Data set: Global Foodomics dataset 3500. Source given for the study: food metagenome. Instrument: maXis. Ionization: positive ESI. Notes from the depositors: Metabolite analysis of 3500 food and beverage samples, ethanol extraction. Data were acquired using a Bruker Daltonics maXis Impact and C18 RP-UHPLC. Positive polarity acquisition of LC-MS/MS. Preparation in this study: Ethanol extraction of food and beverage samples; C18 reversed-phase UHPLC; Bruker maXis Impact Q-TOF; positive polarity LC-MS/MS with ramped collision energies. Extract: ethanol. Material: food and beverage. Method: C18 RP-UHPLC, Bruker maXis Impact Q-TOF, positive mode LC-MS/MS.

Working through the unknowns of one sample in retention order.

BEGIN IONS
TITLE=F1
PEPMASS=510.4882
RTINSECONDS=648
236.237 100 C16H30N+
237.241 18
254.248 16 C16H32NO+
508.582 12
224.237 11 C15H30N+
255.249 3
256.261 3
225.241 2
492.478 2
82.065 1
264.270 1
END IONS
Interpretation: Probably Cer 32:1;O2, C32H63NO3, as [M+H]+. (p = 0.84)

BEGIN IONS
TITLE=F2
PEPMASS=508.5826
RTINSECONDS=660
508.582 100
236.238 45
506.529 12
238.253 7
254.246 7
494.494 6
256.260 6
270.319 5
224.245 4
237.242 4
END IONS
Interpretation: Tentative formulas, best first: C35H74N+ (score 0.39, explains 35%). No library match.

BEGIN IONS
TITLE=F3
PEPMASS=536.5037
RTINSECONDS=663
262.253 100 C18H32N+
280.263 21 C18H34NO+
263.257 19
250.253 10 C17H32N+
256.264 4 C16H34NO+
281.267 4
518.492 3
94.066 3
264.261 2
95.086 2
519.495 2
500.482 1
105.070 1
282.278 1
501.484 1
END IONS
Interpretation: Tentatively the lipid Cer 34:2;O2 (C34H65NO3, [M+H]+). (p = 0.54)

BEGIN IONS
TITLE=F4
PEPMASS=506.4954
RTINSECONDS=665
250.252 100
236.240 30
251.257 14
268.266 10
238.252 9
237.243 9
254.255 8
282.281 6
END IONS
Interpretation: Best ion formula, uncertain: C33H64NO2+. This scan alone may not settle the call.

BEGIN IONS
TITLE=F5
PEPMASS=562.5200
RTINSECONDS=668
288.268 100
271.241 57
256.264 53 C16H34NO+
145.102 39 C11H13+
306.279 34 C20H36NO+
193.195 26 C14H25+
95.087 24
148.110 22
289.266 21
109.100 21
147.118 17 C11H15+
257.267 17
245.226 16 C18H29+
119.087 15
272.247 14
159.115 14
123.116 13 C9H15+
201.163 13 C15H21+
187.148 13 C14H19+
231.210 13 C17H27+
161.132 12 C12H17+
133.102 12 C10H13+
131.087 11
162.125 10
215.179 10 C16H23+
108.081 10 C7H10N+
559.513 9
175.148 8 C13H19+
544.507 8
121.101 8 C9H13+
105.070 7 C8H9+
149.129 7
189.165 7
560.512 7
166.122 7 C10H16NO+
307.286 7
END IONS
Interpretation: The ion is C36H68NO3+. (p = 0.98)

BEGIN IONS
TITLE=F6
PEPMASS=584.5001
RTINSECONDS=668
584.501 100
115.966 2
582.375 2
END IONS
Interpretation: The ion is C36H67NNaO3+. This ion alone may not settle the call.

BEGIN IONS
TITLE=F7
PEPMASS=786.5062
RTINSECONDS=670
184.073 100
645.484 18
786.502 15 C43H74NNaO8P+ (precursor)
164.008 10 C6H5NaO4+•
743.462 9 C41H69NaO8P+ (loss of C2H5N)
646.488 7
146.982 7 C2H5NaO4P+
784.582 6
623.499 5
744.465 5
120.966 4
649.518 4
185.074 3
783.876 2
624.497 2
650.526 2
599.500 2
783.569 2
729.482 2
86.097 2
647.493 2
125.001 2
605.461 1
745.471 1
782.567 1
165.011 1
723.495 1
186.079 1
724.485 1
731.486 1
176.989 1
END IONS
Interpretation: Best ion formula, uncertain: C43H74NNaO8P+. Likely class: Glycerophospholipids. (p = 0.52)

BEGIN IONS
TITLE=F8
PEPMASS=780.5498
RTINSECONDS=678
780.550 100 C42H80NNaO8P+ (precursor)
146.982 85 C2H5NaO4P+
721.478 67 C39H71NaO8P+ (loss of C3H9N)
597.485 65
184.074 59
598.490 28
575.504 28
722.479 28
576.503 13
723.480 8
389.303 7 C23H42NaO3+
599.495 7
86.096 7 C5H12N+
164.994 6 C2H7NaO5P+
645.484 5
465.241 4
164.006 4
263.236 3
577.520 3
778.541 3
597.396 2
239.231 2
186.077 2
415.222 2
391.316 2
721.573 2
441.238 2
185.078 2
623.496 2
165.094 2
END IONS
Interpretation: Ion C42H80NNaO8P+, likely [M+Na]+ of C42H80NO8P; structure open. Likely class: Glycerophospholipids. (p = 0.74)

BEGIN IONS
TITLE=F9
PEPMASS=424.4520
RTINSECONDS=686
424.452 100 C28H58NO+ (precursor)
200.201 16 C12H26NO+
172.171 4
228.232 3
115.961 3
256.269 2
END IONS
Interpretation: [M+H]+ of C28H57NO; a weak lead is N-hexadecyldodecanamide, CCCCCCCCCCCCCCCCNC(=O)CCCCCCCCCCC or something close to it. (p = 0.51).
Candidates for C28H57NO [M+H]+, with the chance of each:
  N-hexadecyldodecanamide, CCCCCCCCCCCCCCCCNC(=O)CCCCCCCCCCC 0.38
  N-octadecyldecanamide, CCCCCCCCCCCCCCCCCCNC(=O)CCCCCCCCC 0.19
  N-tetradecyltetradecanamide, CCCCCCCCCCCCCCNC(=O)CCCCCCCCCCCCC 0.18
  N-dodecylhexadecanamide, CCCCCCCCCCCCCCCC(=O)NCCCCCCCCCCCC 0.07
  something else 0.18

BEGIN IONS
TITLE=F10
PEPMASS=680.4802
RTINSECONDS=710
607.392 100 C38H56O4P+ (loss of C4H11N)
551.329 92 C34H48O4P+
495.267 86 C30H40O4P+
663.455 65 C42H64O4P+ (loss of NH3)
608.397 36
552.332 34
496.273 32 C30H41O4P+•
664.458 24
439.206 12
609.394 11
665.468 10
440.209 8
553.337 7
677.409 5
663.382 5
551.252 4
383.145 4
184.076 3
END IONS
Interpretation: [M+NH4]+ of C42H63O4P, probably Tris(2,4-di-tert-butylphenyl)phosphate, CC(C)(C)c1ccc(OP(=O)(Oc2ccc(C(C)(C)C)cc2C(C)(C)C)Oc2ccc(C(C)(C)C)cc2C(C)(C)C)c(C(C)(C)C)c1. Likely class: Organic phosphoric acids and derivatives. (p = 0.80).
Candidates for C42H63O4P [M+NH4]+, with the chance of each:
  Tris(2,4-di-tert-butylphenyl)phosphate, CC(C)(C)c1ccc(OP(=O)(Oc2ccc(C(C)(C)C)cc2C(C)(C)C)Oc2ccc(C(C)(C)C)cc2C(C)(C)C)c(C(C)(C)C)c1 0.80
  something else 0.20

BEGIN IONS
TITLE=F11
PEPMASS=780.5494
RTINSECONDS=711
780.553 100 C42H80NNaO8P+ (precursor)
146.981 97 C2H5NaO4P+
184.074 87
721.478 70 C39H71NaO8P+ (loss of C3H9N)
597.488 66
575.506 34
722.482 33
598.492 27
576.505 13
723.496 9 C39H73NaO8P+ (loss of C3H7N)
599.497 6
164.994 5
263.238 5 C18H31O+
465.238 5 C23H39NaO6P+
124.089 4
551.329 4
389.305 4
185.074 4
390.300 3
END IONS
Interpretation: Best ion formula, uncertain: C42H80NNaO8P+. Likely class: Glycerophospholipids. (p = 0.62)

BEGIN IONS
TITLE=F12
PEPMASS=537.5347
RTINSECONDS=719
282.279 100 C18H36NO+
299.306 24 C18H39N2O+
283.283 18
281.295 13 C18H37N2+
300.307 4
282.237 4
537.537 3 C34H69N2O2+ (precursor)
310.308 2
254.250 2
534.561 2
284.281 1
END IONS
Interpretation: [M+H]+ of C34H68N2O2; a weak lead is N-[2-(hexadecanoylamino)ethyl]hexadecanamide, CCCCCCCCCCCCCCCC(=O)NCCNC(=O)CCCCCCCCCCCCCCC or something close to it. Likely class: Fatty Acyls. (p = 0.68).
Candidates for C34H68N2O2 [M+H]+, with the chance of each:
  N-[2-(hexadecanoylamino)ethyl]hexadecanamide, CCCCCCCCCCCCCCCC(=O)NCCNC(=O)CCCCCCCCCCCCCCC 0.68
  something else 0.32

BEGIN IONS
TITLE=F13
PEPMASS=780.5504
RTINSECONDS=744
780.551 100 C42H80NNaO8P+ (precursor)
721.481 71 C39H71NaO8P+ (loss of C3H9N)
184.074 60
146.982 58 C2H5NaO4P+
597.486 51
575.502 28 C35H68NaO4+
722.483 23
598.487 21
576.507 16
723.480 9 C38H71NNaO8P+•
777.527 8
164.994 8
599.490 7
86.097 6 C5H12N+
389.304 4 C23H42NaO3+
465.239 4 C23H39NaO6P+
594.461 4 C33H66NNaO4P+
572.475 4
575.410 4 C31H60O7P+
239.238 4 C16H31O+
END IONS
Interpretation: Ion C42H80NNaO8P+, likely [M+Na]+ of C42H80NO8P; structure open. Likely class: Glycerophospholipids. (p = 0.74)

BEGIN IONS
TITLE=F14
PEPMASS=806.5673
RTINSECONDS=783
146.982 100
806.567 87
623.501 54 C34H72O7P+
747.493 53
184.073 49
624.508 35
748.493 25 C42H71NO8P+ (loss of C4H10)
601.518 22 C39H69O4+
751.517 18 C42H74NO8P+•
627.527 16
602.516 11 C38H68NO4+
749.497 9
164.992 8
605.547 8
804.560 6
752.527 6
207.996 6
466.237 4 C24H37NO6P+
167.980 4
END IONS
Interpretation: The ion is C46H81NO8P+. Likely class: Glycerophospholipids. (p = 0.95)

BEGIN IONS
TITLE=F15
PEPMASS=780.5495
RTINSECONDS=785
184.073 100
780.551 90 C42H80NNaO8P+ (precursor)
146.982 71 C2H5NaO4P+
721.478 58 C39H71NaO8P+ (loss of C3H9N)
597.484 56
722.481 24
575.503 24
598.486 21
777.525 12
594.456 10
576.503 9
718.450 8
389.304 7 C23H42NaO3+
164.992 7 C2H7NaO5P+
185.076 7
723.485 6
599.499 5
86.097 4 C5H12N+
778.528 4
465.238 4
593.452 3
239.236 3
637.527 3
577.511 3
572.479 3
595.462 3
725.512 3
717.447 2
390.279 2
441.235 2
719.460 2
81.069 2
776.501 2
263.235 2
147.988 2
121.101 2
END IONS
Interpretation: Best ion formula, uncertain: C42H80NNaO8P+. Likely class: Glycerophospholipids. (p = 0.62)

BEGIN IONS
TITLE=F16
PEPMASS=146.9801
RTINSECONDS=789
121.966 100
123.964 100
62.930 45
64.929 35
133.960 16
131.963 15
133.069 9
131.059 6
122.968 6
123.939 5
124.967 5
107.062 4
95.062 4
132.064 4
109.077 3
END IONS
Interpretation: Reads as inorganic or metal-containing ion. (p = 0.80)

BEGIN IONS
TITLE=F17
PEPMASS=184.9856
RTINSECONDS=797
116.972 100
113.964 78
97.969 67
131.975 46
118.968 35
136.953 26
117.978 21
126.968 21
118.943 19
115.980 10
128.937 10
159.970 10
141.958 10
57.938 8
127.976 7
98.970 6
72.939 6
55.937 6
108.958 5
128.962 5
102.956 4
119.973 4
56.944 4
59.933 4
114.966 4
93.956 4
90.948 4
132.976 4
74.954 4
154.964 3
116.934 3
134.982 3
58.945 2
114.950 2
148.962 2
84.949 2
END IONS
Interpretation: Reads as inorganic or metal-containing ion. This scan alone may not settle the call. (p = 0.78)
